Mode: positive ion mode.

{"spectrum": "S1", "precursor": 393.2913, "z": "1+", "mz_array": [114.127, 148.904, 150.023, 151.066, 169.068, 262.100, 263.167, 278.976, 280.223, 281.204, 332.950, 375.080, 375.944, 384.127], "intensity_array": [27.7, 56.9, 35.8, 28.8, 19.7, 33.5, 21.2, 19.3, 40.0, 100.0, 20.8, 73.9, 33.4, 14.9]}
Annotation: By mass alone: 114.127 C7H16N+. No formula scored well. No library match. tR 37 s.

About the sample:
Species: Homo sapiens
MS platform: LTQ Orbitrap Velos
Method: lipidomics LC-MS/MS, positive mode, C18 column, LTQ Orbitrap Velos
Strain: Calu-3
Material: cultured lung cells, lipid extract
Treatment: pandemic H1N1 influenza virus (Cal04)
Extract: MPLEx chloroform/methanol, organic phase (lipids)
Time: 12 h
Project: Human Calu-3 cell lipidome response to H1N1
Tags: omics, lipidomics, H7N9
